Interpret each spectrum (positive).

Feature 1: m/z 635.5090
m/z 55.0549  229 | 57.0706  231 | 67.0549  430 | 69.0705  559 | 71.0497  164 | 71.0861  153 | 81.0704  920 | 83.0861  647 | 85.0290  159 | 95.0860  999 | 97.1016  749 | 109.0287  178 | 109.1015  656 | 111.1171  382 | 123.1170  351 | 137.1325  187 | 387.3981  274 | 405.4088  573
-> Best ion formula, uncertain: C35H71O9+. Elutes at 744 s.
Fragment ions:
55.0549 = C4H7+
57.0706 = C4H9+
67.0549 = C5H7+
69.0705 = C5H9+
71.0497 = C4H7O+
71.0861 = C5H11+
81.0704 = C6H9+
83.0861 = C6H11+
85.0290 = C4H5O2+
95.0860 = C7H11+
97.1016 = C7H13+
109.0287 = C6H5O2+
109.1015 = C8H13+
111.1171 = C8H15+
123.1170 = C9H15+
137.1325 = C10H17+

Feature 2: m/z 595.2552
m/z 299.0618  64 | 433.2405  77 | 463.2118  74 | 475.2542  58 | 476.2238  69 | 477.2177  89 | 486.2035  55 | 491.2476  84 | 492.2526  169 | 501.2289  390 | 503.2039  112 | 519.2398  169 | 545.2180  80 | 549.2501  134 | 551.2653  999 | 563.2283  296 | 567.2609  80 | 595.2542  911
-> Ion C34H35N4O6+, likely [M+H]+ of C34H34N4O6; structure open. Elutes at 751 s.
Ranked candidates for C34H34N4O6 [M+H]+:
C=Cc1c(C)c2cc3nc(c(CC(=O)O)c4nc(cc5[nH]c(cc1[nH]2)c(C)c5CC)C(C)=C4C(=O)O)C(CCC(=O)O)=C3C, p=39%
C=Cc1c(C)c2cc3nc(c(CC(=O)O)c4[nH]c(cc5nc(cc1[nH]2)C(C)=C5CC)c(C)c4C(=O)O)C(CCC(=O)O)=C3C, p=8%
C=Cc1c(C)c2cc3[nH]c(cc4nc(c(C(=O)O)c5nc(cc1[nH]2)C(C)=C5CC(=O)O)C(CCC(=O)O)C4C)c(C)c3C=C, p=4%
C=Cc1c(C)c2cc3nc4c(c5[nH]c(cc6nc(cc1[nH]2)C(C)C6CC)c(C)c5C(=O)OC)C(=O)C(=O)CCC4C3C(=O)O (in silico), p=3%
other, p=46%
Fragment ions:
433.2405 = C29H29N4+ loss of C5H6O6
463.2118 = C28H31O6+ loss of C6H4N4
476.2238 = C32H30NO3+ loss of C2H5N3O3
477.2177 = C31H29N2O3+ loss of C3H6N2O3
486.2035 = C28H28N3O5+ loss of C6H7NO
492.2526 = C31H32N4O2+•
519.2398 = C32H31N4O3+ loss of C2H4O3
549.2501 = C33H33N4O4+ loss of CH2O2
551.2653 = C33H35N4O4+ loss of CO2
567.2609 = C33H35N4O5+ loss of CO
595.2542 = C34H35N4O6+ precursor

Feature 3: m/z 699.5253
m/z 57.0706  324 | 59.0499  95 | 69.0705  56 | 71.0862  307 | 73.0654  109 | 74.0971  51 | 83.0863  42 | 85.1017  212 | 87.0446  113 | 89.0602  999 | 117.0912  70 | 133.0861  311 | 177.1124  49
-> [M+H]+ of C36H74O12; a weak lead is CCCCCCCCCCCCCCOCCOCCOCCOCCOCCOCCOCCOCCOCCOCCOCCO or something close to it. Elutes at 755 s.
Ranked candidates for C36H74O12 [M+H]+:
CCCCCCCCCCCCCCOCCOCCOCCOCCOCCOCCOCCOCCOCCOCCOCCO, p=54%
CCCCCCCCCCCCOCCCCOCCOCCOCCOCCOCCOCCOCCOCCOCCOCCO, p=4%
other, p=42%
Fragment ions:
57.0706 = C4H9+
59.0499 = C3H7O+
69.0705 = C5H9+
71.0862 = C5H11+
73.0654 = C4H9O+
83.0863 = C6H11+
85.1017 = C6H13+
87.0446 = C4H7O2+
89.0602 = C4H9O2+
117.0912 = C6H13O2+
133.0861 = C6H13O3+
177.1124 = C8H17O4+

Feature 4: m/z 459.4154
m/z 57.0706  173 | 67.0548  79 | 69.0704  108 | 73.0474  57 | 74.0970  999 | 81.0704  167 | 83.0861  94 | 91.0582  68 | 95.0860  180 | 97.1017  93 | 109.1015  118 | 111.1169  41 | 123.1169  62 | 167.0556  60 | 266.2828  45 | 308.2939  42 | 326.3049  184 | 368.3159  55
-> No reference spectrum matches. Tentative formulas, best first: C26H55N2O4+ (score 0.18, explains 62%). Small ions: 123.1169 C9H15+, 109.1015 C8H13+, 97.1017 C7H13+, 95.0860 C7H11+, 83.0861 C6H11+, 81.0704 C6H9+, 74.0970 C4H12N+, 69.0704 C5H9+, 67.0548 C5H7+. Elutes at 747 s.

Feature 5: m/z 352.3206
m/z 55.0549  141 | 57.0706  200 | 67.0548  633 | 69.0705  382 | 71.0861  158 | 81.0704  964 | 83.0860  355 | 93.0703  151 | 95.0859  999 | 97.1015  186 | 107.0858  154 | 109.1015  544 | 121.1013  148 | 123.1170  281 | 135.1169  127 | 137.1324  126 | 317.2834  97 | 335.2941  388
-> Tentatively the lipid FA 22:3 (C22H38O2, [M+NH4]+). Elutes at 741 s.
Fragment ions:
55.0549 = C4H7+
57.0706 = C4H9+
67.0548 = C5H7+
69.0705 = C5H9+
71.0861 = C5H11+
81.0704 = C6H9+
83.0860 = C6H11+
93.0703 = C7H9+
95.0859 = C7H11+
97.1015 = C7H13+
107.0858 = C8H11+
109.1015 = C8H13+
121.1013 = C9H13+
123.1170 = C9H15+
135.1169 = C10H15+
137.1324 = C10H17+

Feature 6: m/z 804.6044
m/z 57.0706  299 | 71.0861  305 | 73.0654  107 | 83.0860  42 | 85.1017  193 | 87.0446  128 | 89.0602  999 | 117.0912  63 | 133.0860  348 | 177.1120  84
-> [M+NH4]+ of C40H82O14; a weak lead is CCCCCCCCCCCCCCOCCOCCOCCOCCOCCOCCOCCOCCOCCOCCOCCOCCOCCO or something close to it. Class: Organooxygen compounds. Elutes at 750 s.
Ranked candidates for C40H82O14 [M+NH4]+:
CCCCCCCCCCCCCCOCCOCCOCCOCCOCCOCCOCCOCCOCCOCCOCCOCCOCCO, p=52%
other, p=48%
Fragment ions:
57.0706 = C4H9+
71.0861 = C5H11+
73.0654 = C4H9O+
83.0860 = C6H11+
85.1017 = C6H13+
87.0446 = C4H7O2+
89.0602 = C4H9O2+
117.0912 = C6H13O2+
133.0860 = C6H13O3+
177.1120 = C8H17O4+

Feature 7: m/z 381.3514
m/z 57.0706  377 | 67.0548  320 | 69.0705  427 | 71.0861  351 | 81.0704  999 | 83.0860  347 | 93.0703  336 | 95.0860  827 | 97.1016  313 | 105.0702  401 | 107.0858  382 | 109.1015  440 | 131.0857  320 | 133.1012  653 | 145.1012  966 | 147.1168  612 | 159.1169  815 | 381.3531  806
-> Ion C28H45+, likely [M+H-2H2O]+ of C28H48O2; structure open. Elutes at 743 s.
Ranked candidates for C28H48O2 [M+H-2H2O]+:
CC(C)C(C)CCC(C)C1CCC2C3C(O)C=C4CC(O)CCC4(C)C3CCC12C, p=10%
other, p=90%
Fragment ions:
57.0706 = C4H9+
67.0548 = C5H7+
69.0705 = C5H9+
71.0861 = C5H11+
81.0704 = C6H9+
83.0860 = C6H11+
93.0703 = C7H9+
95.0860 = C7H11+
97.1016 = C7H13+
105.0702 = C8H9+
107.0858 = C8H11+
109.1015 = C8H13+
131.0857 = C10H11+
133.1012 = C10H13+
145.1012 = C11H13+
147.1168 = C11H15+
159.1169 = C12H15+
381.3531 = C28H45+ precursor

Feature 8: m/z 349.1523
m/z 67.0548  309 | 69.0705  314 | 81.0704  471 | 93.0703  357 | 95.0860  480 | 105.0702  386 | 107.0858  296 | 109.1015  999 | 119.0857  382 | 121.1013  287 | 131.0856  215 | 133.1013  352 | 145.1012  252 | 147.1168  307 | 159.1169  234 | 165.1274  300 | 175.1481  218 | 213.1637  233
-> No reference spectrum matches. Formula: undetermined. Small ions: 165.1274 C11H17O+, 159.1169 C12H15+, 147.1168 C11H15+, 145.1012 C11H13+, 133.1013 C10H13+, 131.0856 C10H11+, 121.1013 C9H13+, 119.0857 C9H11+, 109.1015 C8H13+, 107.0858 C8H11+, 105.0702 C8H9+, 95.0860 C7H11+, 93.0703 C7H9+, 81.0704 C6H9+, 69.0705 C5H9+, 67.0548 C5H7+. Elutes at 745 s.

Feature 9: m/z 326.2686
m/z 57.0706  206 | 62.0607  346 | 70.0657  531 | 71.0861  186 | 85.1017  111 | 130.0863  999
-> Best ion formula, uncertain: C19H36NO3+. Elutes at 741 s.
Fragment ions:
57.0706 = C4H9+
62.0607 = C2H8NO+
70.0657 = C4H8N+
71.0861 = C5H11+
85.1017 = C6H13+
130.0863 = C6H12NO2+ loss of C13H24O

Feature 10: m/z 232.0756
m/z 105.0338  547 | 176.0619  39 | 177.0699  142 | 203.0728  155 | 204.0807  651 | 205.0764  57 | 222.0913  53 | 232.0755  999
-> [M+H-H2O]+ of C16H11NO2, probably 2-Cyano-3,3-diphenylacrylic acid, N#CC(C(=O)O)=C(c1ccccc1)c1ccccc1. Class: Benzene and substituted derivatives. Elutes at 750 s.
Ranked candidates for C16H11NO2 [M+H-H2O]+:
2-Cyano-3,3-diphenylacrylic acid, N#CC(C(=O)O)=C(c1ccccc1)c1ccccc1, p=80%
other, p=20%
Fragment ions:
105.0338 = C7H5O+ loss of C9H5N
177.0699 = C14H9+ loss of C2HNO
203.0728 = C15H9N+•
204.0807 = C15H10N+ loss of CO
232.0755 = C16H10NO+ precursor

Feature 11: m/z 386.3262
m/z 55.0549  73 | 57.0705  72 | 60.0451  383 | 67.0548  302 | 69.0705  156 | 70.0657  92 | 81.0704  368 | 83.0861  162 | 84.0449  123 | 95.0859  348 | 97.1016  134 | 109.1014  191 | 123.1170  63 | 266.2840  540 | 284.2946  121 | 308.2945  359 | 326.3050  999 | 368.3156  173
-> The ion is C22H44NO4+. Elutes at 745 s.
Fragment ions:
55.0549 = C4H7+
57.0705 = C4H9+
60.0451 = C2H6NO+
67.0548 = C5H7+
69.0705 = C5H9+
70.0657 = C4H8N+
81.0704 = C6H9+
83.0861 = C6H11+
84.0449 = C4H6NO+
95.0859 = C7H11+
97.1016 = C7H13+
109.1014 = C8H13+
123.1170 = C9H15+
266.2840 = C18H36N+ loss of C4H8O4
284.2946 = C18H38NO+ loss of C4H6O3

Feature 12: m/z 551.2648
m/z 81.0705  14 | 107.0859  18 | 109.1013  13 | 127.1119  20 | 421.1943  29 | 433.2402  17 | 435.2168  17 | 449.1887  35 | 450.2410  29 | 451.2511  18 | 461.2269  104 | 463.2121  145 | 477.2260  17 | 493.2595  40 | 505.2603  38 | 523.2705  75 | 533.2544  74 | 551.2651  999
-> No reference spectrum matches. Formula: undetermined. Precursor loses CO to 523.2705, CH2O2 to 505.2603. Small ions: 127.1119 C8H15O+, 109.1013 C8H13+, 107.0859 C8H11+, 81.0705 C6H9+. Elutes at 741 s.

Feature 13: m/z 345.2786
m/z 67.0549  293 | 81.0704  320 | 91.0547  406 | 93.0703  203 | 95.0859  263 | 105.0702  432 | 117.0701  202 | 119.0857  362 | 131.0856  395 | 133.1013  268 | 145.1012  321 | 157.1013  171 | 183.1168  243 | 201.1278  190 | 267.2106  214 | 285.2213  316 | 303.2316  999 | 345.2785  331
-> Tentatively the lipid FA 20:5 ester of isopropanol (C23H36O2, [M+H]+). Elutes at 754 s.
Fragment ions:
67.0549 = C5H7+
81.0704 = C6H9+
91.0547 = C7H7+
93.0703 = C7H9+
95.0859 = C7H11+
105.0702 = C8H9+
117.0701 = C9H9+
119.0857 = C9H11+
131.0856 = C10H11+
133.1013 = C10H13+
145.1012 = C11H13+
157.1013 = C12H13+ loss of C11H24O2
183.1168 = C14H15+ loss of C9H22O2
201.1278 = C14H17O+ loss of C9H20O
267.2106 = C20H27+ loss of C3H10O2
285.2213 = C20H29O+ loss of C3H8O
303.2316 = C20H31O2+ loss of C3H6
345.2785 = C23H37O2+ precursor

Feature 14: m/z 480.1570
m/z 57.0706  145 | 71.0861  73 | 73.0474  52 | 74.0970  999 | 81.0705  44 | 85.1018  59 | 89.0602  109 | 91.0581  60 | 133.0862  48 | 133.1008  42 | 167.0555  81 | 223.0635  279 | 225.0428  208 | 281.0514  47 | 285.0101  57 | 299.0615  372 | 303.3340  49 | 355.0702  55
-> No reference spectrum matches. Formula: undetermined. Small ions: 89.0602 C4H9O2+, 85.1018 C6H13+, 74.0970 C4H12N+, 71.0861 C5H11+. Elutes at 743 s.

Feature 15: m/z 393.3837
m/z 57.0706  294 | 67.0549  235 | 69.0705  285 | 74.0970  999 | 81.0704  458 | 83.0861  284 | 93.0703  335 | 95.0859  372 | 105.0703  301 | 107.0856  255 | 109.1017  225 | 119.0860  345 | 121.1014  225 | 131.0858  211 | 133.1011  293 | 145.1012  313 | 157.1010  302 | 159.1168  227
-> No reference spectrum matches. Tentative formulas, best first: C25H49N2O+ (score 0.72, explains 86%). If right, neutral C25H48N2O, [M+H]+. If C25H49N2O+: assigned ions: 159.1168 C12H15+, 157.1010 C12H13+, 145.1012 C11H13+, 133.1011 C10H13+, 131.0858 C10H11+, 121.1014 C9H13+, 119.0860 C9H11+, 109.1017 C8H13+, 107.0856 C8H11+, 105.0703 C8H9+, 95.0859 C7H11+, 93.0703 C7H9+, 83.0861 C6H11+, 81.0704 C6H9+, 74.0970 C4H12N+, 69.0705 C5H9+, 67.0549 C5H7+, 57.0706 C4H9+. Elutes at 745 s.

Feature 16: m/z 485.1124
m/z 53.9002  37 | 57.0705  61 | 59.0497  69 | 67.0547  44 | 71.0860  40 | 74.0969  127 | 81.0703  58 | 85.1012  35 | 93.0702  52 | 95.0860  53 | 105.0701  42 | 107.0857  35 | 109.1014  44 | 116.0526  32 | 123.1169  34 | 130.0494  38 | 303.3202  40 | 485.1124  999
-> Best ion formula, uncertain: C23H21F3N2NaO3S+. Another ion of the same compound would help confirm this. Elutes at 743 s.
Fragment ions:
57.0705 = C4H9+
59.0497 = C3H7O+
67.0547 = C5H7+
71.0860 = C5H11+
74.0969 = C4H12N+
81.0703 = C6H9+
85.1012 = C6H13+
93.0702 = C7H9+
95.0860 = C7H11+
105.0701 = C8H9+
107.0857 = C8H11+
109.1014 = C8H13+
116.0526 = C5H10NS+
123.1169 = C9H15+
130.0494 = C5H8NO3+
485.1124 = C23H21F3N2NaO3S+ precursor

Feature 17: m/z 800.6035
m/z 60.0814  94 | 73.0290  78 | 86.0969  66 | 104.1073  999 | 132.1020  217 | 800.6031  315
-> Best ion formula, uncertain: C48H82NO8+. Elutes at 743 s.
Fragment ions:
60.0814 = C3H10N+
73.0290 = C3H5O2+
86.0969 = C5H12N+
104.1073 = C5H14NO+
132.1020 = C6H14NO2+
800.6031 = C48H82NO8+ precursor

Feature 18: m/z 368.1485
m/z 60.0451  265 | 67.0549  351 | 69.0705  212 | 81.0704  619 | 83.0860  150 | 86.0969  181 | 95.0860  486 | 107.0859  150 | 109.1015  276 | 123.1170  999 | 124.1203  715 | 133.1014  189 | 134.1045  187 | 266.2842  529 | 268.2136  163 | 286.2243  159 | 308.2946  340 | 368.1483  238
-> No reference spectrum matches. Formula: undetermined. Small ions: 133.1014 C10H13+, 123.1170 C9H15+, 109.1015 C8H13+, 107.0859 C8H11+, 95.0860 C7H11+, 86.0969 C5H12N+, 83.0860 C6H11+, 81.0704 C6H9+, 69.0705 C5H9+. Elutes at 744 s.

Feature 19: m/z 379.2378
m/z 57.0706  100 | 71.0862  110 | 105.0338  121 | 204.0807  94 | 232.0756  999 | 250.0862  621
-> Octocrylene, CCCCC(CC)COC(=O)C(C#N)=C(c1ccccc1)c1ccccc1; C24H27NO2, [M+NH4]+. No standard was run. Some main peaks are unassigned, so the spectrum may be mixed. Elutes at 749 s.

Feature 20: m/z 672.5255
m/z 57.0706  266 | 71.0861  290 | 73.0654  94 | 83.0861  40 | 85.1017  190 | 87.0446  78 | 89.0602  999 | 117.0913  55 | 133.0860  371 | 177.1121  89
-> [M+NH4]+ of C34H70O11; a weak lead is CCCCCCCCCCCCCCOCCOCCOCCOCCOCCOCCOCCOCCOCCOCCO or something close to it. Elutes at 754 s.
Ranked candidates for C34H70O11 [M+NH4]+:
CCCCCCCCCCCCCCOCCOCCOCCOCCOCCOCCOCCOCCOCCOCCO, p=60%
other, p=40%
Fragment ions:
57.0706 = C4H9+
71.0861 = C5H11+
73.0654 = C4H9O+
83.0861 = C6H11+
85.1017 = C6H13+
87.0446 = C4H7O2+
89.0602 = C4H9O2+
117.0913 = C6H13O2+
133.0860 = C6H13O3+
177.1121 = C8H17O4+

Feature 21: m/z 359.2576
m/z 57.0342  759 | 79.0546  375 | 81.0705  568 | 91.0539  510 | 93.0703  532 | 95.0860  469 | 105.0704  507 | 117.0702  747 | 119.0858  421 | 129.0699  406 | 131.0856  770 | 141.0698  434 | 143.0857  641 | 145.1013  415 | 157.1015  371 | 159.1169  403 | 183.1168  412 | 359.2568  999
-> Tentatively the lipid FA 22:6;O methyl ester (C23H34O3, [M+H]+). Elutes at 744 s.
Fragment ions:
57.0342 = C3H5O+
79.0546 = C6H7+
81.0705 = C6H9+
91.0539 = C7H7+
93.0703 = C7H9+
95.0860 = C7H11+
105.0704 = C8H9+
117.0702 = C9H9+
119.0858 = C9H11+
129.0699 = C10H9+
131.0856 = C10H11+
141.0698 = C11H9+
143.0857 = C11H11+
145.1013 = C11H13+
157.1015 = C12H13+
159.1169 = C12H15+
183.1168 = C14H15+ loss of C9H20O3
359.2568 = C23H35O3+ precursor

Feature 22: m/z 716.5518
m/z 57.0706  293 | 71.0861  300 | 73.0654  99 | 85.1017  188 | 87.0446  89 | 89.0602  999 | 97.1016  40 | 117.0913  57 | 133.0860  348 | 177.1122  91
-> [M+NH4]+ of C36H74O12; a weak lead is CCCCCCCCCCCCCCOCCOCCOCCOCCOCCOCCOCCOCCOCCOCCOCCO or something close to it. Elutes at 754 s.
Ranked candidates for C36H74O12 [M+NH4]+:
CCCCCCCCCCCCCCOCCOCCOCCOCCOCCOCCOCCOCCOCCOCCOCCO, p=57%
other, p=43%
Fragment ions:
57.0706 = C4H9+
71.0861 = C5H11+
73.0654 = C4H9O+
85.1017 = C6H13+
87.0446 = C4H7O2+
89.0602 = C4H9O2+
97.1016 = C7H13+
117.0913 = C6H13O2+
133.0860 = C6H13O3+
177.1122 = C8H17O4+

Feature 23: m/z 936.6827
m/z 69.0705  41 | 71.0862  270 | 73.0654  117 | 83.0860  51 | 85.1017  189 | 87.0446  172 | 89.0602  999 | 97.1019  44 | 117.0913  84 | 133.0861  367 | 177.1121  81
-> [M+NH4]+ of C46H94O17; a weak lead is CCCCCCCCCCCCCCOCCOCCOCCOCCOCCOCCOCCOCCOCCOCCOCCOCCOCCOCCOCCOCCO or something close to it. Elutes at 746 s.
Ranked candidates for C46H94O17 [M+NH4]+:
CCCCCCCCCCCCCCOCCOCCOCCOCCOCCOCCOCCOCCOCCOCCOCCOCCOCCOCCOCCOCCO, p=41%
other, p=59%
Fragment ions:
69.0705 = C5H9+
71.0862 = C5H11+
73.0654 = C4H9O+
83.0860 = C6H11+
85.1017 = C6H13+
87.0446 = C4H7O2+
89.0602 = C4H9O2+
97.1019 = C7H13+
117.0913 = C6H13O2+
133.0861 = C6H13O3+
177.1121 = C8H17O4+

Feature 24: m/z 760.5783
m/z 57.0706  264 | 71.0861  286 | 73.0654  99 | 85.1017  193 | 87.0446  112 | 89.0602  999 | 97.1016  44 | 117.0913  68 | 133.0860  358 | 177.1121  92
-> [M+NH4]+ of C38H78O13; a weak lead is CCCCCCCCCCCCCCOCCOCCOCCOCCOCCOCCOCCOCCOCCOCCOCCOCCO or something close to it. Class: Organooxygen compounds. Elutes at 751 s.
Ranked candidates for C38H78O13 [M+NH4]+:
CCCCCCCCCCCCCCOCCOCCOCCOCCOCCOCCOCCOCCOCCOCCOCCOCCO, p=53%
other, p=47%
Fragment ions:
57.0706 = C4H9+
71.0861 = C5H11+
73.0654 = C4H9O+
85.1017 = C6H13+
87.0446 = C4H7O2+
89.0602 = C4H9O2+
97.1016 = C7H13+
117.0913 = C6H13O2+
133.0860 = C6H13O3+
177.1121 = C8H17O4+

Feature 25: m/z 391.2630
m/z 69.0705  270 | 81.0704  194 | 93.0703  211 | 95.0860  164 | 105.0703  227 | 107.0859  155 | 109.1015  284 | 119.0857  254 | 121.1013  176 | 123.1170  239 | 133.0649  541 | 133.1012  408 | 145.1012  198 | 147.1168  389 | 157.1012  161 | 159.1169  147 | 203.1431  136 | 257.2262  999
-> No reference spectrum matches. Formula: undetermined. Small ions: 159.1169 C12H15+, 157.1012 C12H13+, 147.1168 C11H15+, 145.1012 C11H13+, 133.1012 C10H13+, 133.0649 C9H9O+, 123.1170 C9H15+, 121.1013 C9H13+, 119.0857 C9H11+, 109.1015 C8H13+, 107.0859 C8H11+, 105.0703 C8H9+, 95.0860 C7H11+, 93.0703 C7H9+, 81.0704 C6H9+, 69.0705 C5H9+. Elutes at 747 s.

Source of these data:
Sample origin: Rivularia sp.
MS platform: Q Exactive HF
Material: cyanobacterial biofilm crude extract
Title: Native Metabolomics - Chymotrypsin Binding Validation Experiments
Tags: Native Metabolomics, Protease Binder, Protein-Metabolite Interaction
